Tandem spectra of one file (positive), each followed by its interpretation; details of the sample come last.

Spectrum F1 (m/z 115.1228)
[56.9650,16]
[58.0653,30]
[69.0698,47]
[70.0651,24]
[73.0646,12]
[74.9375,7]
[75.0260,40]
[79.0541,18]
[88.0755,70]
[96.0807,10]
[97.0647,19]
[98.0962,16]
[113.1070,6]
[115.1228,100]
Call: Composition C6H15N2+; not identified further. Eluted at 227 s.

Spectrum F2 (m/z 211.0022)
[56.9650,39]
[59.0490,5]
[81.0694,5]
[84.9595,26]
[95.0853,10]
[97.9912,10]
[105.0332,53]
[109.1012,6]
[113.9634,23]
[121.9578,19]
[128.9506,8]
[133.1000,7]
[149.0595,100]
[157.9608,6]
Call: Unknown. Eluted at 233 s.

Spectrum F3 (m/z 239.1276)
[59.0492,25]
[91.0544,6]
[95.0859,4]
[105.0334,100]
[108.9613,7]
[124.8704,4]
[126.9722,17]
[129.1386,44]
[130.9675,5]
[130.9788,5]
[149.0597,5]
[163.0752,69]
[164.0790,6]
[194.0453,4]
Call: Tentative composition C13H19O4+. The call may need more than this one scan. Eluted at 235 s.
Fragment ions: m/z 59.0492 C3H7O+ | m/z 91.0544 C7H7+ | m/z 95.0859 C7H11+ | m/z 105.0334 C7H5O+ | m/z 149.0597 C9H9O2+ (loss of C4H10O2) | m/z 163.0752 C10H11O2+ (loss of C3H8O2)
Ranked candidates for C13H18O4 [M+H]+: 2-[2-(2-methoxyethoxy)ethoxy]-1-phenylethanone, COCCOCCOCC(=O)c1ccccc1 9% | 1-(2-hydroxypropoxy)propan-2-yl benzoate, CC(O)COCC(C)OC(=O)c1ccccc1 6% | other 85%

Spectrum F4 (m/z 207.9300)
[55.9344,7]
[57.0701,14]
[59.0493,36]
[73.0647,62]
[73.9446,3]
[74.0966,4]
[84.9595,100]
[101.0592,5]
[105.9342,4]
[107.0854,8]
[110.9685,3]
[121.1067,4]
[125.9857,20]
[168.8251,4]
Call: Not annotated. Eluted at 236 s.

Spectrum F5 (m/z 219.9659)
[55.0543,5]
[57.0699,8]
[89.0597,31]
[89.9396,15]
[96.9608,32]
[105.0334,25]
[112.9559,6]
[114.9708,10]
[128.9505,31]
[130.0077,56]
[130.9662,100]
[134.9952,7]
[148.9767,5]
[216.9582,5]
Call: Likely iron adduct ion: FeC5H8O6+. Eluted at 236 s.

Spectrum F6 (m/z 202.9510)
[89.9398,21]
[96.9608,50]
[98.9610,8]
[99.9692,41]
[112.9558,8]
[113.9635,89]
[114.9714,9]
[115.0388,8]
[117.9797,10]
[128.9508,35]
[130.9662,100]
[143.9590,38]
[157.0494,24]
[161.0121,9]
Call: Likely inorganic or metal-containing ion. Eluted at 242 s.

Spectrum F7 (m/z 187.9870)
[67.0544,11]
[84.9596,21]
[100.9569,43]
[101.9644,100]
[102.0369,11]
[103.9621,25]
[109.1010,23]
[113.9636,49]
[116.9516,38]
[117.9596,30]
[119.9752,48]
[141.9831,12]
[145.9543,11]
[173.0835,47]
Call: Likely inorganic or metal-containing ion. Eluted at 248 s.

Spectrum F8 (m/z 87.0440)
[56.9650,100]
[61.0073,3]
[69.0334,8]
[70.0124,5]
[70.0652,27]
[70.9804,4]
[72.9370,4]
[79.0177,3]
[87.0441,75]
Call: Low-mass fragments fit 69.0334 C4H5O+. Eluted at 249 s.

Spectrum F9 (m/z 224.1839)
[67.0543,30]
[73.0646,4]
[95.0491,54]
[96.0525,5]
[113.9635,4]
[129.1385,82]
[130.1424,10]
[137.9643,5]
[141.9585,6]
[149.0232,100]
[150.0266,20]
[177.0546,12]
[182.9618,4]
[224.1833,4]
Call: Low-mass fragments fit 129.1385 C7H17N2+. Eluted at 253 s.

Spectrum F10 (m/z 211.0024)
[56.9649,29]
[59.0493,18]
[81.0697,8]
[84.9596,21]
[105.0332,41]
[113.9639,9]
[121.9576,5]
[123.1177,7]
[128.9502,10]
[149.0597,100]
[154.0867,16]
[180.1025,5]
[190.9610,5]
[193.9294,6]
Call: Low-mass fragments fit 59.0493 C3H7O+. Eluted at 254 s.

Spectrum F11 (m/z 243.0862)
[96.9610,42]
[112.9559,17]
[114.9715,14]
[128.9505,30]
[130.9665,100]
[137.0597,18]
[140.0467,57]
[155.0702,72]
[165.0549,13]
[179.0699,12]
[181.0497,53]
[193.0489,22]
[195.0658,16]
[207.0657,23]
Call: Likely iron adduct ion: FeC11H23S+. Eluted at 255 s.

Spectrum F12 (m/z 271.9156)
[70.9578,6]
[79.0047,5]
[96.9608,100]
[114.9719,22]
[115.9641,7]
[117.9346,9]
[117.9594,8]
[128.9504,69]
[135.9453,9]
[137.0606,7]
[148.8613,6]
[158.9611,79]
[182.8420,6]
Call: Likely inorganic or metal-containing ion. Eluted at 274 s.

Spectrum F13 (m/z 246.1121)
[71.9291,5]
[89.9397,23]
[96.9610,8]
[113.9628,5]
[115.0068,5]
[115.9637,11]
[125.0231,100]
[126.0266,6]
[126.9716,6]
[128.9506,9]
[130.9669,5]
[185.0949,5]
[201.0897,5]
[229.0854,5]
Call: Tentative composition C14H16NO3+. This ion alone may not settle the call. Eluted at 274 s.
Fragment ions: m/z 125.0231 C6H5O3+ | m/z 185.0949 C13H13O+ (loss of CH3NO2) | m/z 229.0854 C14H13O3+ (loss of NH3)

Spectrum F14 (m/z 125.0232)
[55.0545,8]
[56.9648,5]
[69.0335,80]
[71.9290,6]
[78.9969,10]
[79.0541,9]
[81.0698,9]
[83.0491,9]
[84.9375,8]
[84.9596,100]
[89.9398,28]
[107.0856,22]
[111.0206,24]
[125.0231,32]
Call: Composition C6H5O3+; not identified further. This scan alone may not settle the call. Some main peaks are unassigned, so the spectrum may be mixed. Eluted at 280 s.

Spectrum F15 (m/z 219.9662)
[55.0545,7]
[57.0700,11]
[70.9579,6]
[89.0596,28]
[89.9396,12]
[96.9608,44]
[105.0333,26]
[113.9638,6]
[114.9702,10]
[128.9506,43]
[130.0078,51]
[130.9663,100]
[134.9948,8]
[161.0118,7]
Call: Likely iron adduct ion: FeC5H8O6+. Eluted at 280 s.

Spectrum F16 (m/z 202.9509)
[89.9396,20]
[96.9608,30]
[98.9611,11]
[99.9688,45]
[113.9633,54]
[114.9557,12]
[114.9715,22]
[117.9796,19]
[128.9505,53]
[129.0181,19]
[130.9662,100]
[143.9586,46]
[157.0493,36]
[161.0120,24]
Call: Likely inorganic or metal-containing ion. Eluted at 298 s.

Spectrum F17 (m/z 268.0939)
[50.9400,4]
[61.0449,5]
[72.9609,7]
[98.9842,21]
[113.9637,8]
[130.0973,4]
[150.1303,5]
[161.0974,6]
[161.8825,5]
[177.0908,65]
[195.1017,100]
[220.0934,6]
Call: Ranked ion formulas (unconfirmed): C9H19NO6P+ (score 0.19, explains 58%). Eluted at 300 s.

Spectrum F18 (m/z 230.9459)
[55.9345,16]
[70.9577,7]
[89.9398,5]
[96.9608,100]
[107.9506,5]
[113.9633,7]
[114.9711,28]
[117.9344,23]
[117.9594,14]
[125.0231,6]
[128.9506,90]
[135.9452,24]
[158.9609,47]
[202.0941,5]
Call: Likely inorganic or metal-containing ion. Eluted at 300 s.

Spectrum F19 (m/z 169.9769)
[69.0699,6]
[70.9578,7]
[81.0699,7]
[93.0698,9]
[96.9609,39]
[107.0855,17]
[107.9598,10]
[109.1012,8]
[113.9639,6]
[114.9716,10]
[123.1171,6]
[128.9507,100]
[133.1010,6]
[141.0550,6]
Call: Likely iron adduct ion: FeC4H6N2O2+. Eluted at 304 s.

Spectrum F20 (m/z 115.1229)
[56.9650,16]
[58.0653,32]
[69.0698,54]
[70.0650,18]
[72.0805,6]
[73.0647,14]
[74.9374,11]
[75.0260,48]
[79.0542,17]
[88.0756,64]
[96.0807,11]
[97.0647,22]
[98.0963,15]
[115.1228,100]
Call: Composition C6H15N2+; not identified further. Eluted at 307 s.

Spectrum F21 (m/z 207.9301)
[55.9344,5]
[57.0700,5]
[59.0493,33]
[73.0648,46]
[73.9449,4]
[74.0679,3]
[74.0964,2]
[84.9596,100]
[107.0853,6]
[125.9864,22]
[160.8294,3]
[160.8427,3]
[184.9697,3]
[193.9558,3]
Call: No confident match or formula. Eluted at 311 s.

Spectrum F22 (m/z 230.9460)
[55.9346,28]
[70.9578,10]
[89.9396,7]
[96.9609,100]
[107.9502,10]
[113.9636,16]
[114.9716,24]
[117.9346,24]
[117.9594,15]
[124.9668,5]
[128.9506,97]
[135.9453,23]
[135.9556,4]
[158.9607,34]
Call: Likely inorganic or metal-containing ion. Eluted at 321 s.

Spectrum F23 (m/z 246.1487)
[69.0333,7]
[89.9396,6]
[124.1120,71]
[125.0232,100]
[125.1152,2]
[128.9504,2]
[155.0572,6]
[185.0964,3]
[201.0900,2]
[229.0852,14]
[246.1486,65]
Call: Likely formula C15H19NO2 ([M+H]+, ion C15H20NO2+). Eluted at 321 s.

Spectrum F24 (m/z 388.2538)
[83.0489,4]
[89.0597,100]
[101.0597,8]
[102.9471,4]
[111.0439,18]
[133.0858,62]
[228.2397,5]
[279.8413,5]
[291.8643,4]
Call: Likely Octaethylene glycol, OCCOCCOCCOCCOCCOCCOCCOCCO or a close isomer (C16H34O9, [M+NH4]+). Class: Organooxygen compounds. Eluted at 327 s.
Fragment ions: m/z 89.0597 C4H9O2+ | m/z 101.0597 C5H9O2+ | m/z 111.0439 C6H7O2+ | m/z 133.0858 C6H13O3+
Ranked candidates for C16H34O9 [M+NH4]+: Octaethylene glycol, OCCOCCOCCOCCOCCOCCOCCOCCO 38% | other 62%

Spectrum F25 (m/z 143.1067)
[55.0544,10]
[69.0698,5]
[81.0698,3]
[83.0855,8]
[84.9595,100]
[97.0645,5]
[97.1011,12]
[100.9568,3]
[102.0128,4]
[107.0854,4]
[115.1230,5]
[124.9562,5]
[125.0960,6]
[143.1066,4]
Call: Likely formula C8H14O2 ([M+H]+, ion C8H15O2+). Some main peaks are unassigned, so the spectrum may be mixed. Eluted at 328 s.

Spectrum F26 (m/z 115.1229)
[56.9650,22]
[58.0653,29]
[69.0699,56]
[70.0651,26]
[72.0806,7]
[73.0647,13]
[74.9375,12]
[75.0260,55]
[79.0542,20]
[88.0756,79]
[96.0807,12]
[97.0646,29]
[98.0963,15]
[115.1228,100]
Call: Composition C6H15N2+; not identified further. Eluted at 329 s.

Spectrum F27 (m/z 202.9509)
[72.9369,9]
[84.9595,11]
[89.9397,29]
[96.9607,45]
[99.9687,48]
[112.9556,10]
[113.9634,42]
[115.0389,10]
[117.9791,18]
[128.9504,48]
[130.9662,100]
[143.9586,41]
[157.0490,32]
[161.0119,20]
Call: Likely inorganic or metal-containing ion. Eluted at 332 s.

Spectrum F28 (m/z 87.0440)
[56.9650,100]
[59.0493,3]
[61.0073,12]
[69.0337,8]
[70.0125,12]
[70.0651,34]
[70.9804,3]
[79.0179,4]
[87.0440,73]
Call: Low-mass fragments fit 69.0337 C4H5O+. Eluted at 337 s.

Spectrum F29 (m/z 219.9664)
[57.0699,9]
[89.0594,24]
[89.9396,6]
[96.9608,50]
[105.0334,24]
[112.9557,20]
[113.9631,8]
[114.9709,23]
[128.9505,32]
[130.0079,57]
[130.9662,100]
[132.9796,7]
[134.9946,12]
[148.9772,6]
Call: Likely iron adduct ion: FeC5H8O6+. Eluted at 345 s.

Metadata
Listed for the study as a whole: Aspergillaceae sp., Meruliaceae sp.
Instrument: Q Exactive Plus
Study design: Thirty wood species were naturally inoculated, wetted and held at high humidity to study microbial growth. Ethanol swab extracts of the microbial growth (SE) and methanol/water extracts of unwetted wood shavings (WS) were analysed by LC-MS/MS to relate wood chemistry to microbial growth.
Sample metadata: extract: ethanol swab extract; method: reverse phase LC-MS/MS, Q Exactive Plus; material: surface swab of wetted wood coupon (microbial growth)
Title: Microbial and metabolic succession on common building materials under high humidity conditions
Tags: metabolomics, built environment, wood
Accession: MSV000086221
